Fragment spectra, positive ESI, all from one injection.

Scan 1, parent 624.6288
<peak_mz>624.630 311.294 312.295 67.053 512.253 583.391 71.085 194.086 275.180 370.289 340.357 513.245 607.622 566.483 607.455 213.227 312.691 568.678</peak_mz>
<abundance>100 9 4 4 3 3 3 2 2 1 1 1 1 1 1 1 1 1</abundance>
<label>"precursor" "C20H39O2+" "" "C5H7+" "" "" "C5H11+" "" "" "" "C22H46NO+" "" "" "" "" "" "" ""</label>
Call: Best ion formula, uncertain: C40H82NO3+. Retention time: 732 s.
Candidates, with the chance of each: 2-[2-hydroxyethyl(octadecyl)amino]ethyl octadecanoate, CCCCCCCCCCCCCCCCCCN(CCO)CCOC(=O)CCCCCCCCCCCCCCCCC as [M+H]+: 0.14 | Arachidic anhydride, CCCCCCCCCCCCCCCCCCCC(=O)OC(=O)CCCCCCCCCCCCCCCCCCC as [M+NH4]+: 0.08 | octadecanoyl docosanoate, CCCCCCCCCCCCCCCCCCCCCC(=O)OC(=O)CCCCCCCCCCCCCCCCC as [M+NH4]+: 0.07 | other: 0.71

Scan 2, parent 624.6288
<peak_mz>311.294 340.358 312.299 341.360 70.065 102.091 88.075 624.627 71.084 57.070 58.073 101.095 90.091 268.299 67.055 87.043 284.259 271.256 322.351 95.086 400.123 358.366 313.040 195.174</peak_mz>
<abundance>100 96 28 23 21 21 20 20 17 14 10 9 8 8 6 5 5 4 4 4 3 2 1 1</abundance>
<label>"C20H39O2+" "C22H46NO+" "" "" "C4H8N+" "C5H12NO+" "C4H10NO+" "precursor" "" "C4H9+" "" "" "C4H12NO+" "C18H38N+" "C5H7+" "C4H7O2+" "" "" "" "" "" "" "" ""</label>
Call: Tentatively 2-[2-hydroxyethyl(octadecyl)amino]ethyl octadecanoate, CCCCCCCCCCCCCCCCCCN(CCO)CCOC(=O)CCCCCCCCCCCCCCCCC or a related isomer (C40H81NO3, [M+H]+). Class: Fatty Acyls. Retention time: 732 s.
Candidates for C40H81NO3 [M+H]+, with the chance of each: 2-[2-hydroxyethyl(octadecyl)amino]ethyl octadecanoate, CCCCCCCCCCCCCCCCCCN(CCO)CCOC(=O)CCCCCCCCCCCCCCCCC: 0.69 | other: 0.31

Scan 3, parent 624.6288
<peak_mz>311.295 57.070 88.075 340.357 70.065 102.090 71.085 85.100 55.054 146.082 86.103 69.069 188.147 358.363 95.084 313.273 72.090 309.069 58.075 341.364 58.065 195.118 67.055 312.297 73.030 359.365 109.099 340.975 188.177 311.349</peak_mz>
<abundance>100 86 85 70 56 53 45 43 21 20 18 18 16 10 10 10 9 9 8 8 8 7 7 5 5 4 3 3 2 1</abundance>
<label>"" "C4H9+" "C4H10NO+" "C22H46NO+" "C4H8N+" "C5H12NO+" "C5H11+" "C6H13+" "C4H7+" "" "" "C5H9+" "" "" "" "C19H37O3+" "" "" "" "" "C3H8N+" "" "" "" "" "" "" "" "" ""</label>
Call: The ion is C40H82NO3+. Class: Fatty Acyls. Retention time: 732 s.
Candidates for C40H81NO3 [M+H]+, with the chance of each: 2-[2-hydroxyethyl(octadecyl)amino]ethyl octadecanoate, CCCCCCCCCCCCCCCCCCN(CCO)CCOC(=O)CCCCCCCCCCCCCCCCC: 0.48 | other: 0.52

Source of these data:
Organism or sample type: Tunicata
MS platform: 6545 Q-TOF LC/MS
Preparation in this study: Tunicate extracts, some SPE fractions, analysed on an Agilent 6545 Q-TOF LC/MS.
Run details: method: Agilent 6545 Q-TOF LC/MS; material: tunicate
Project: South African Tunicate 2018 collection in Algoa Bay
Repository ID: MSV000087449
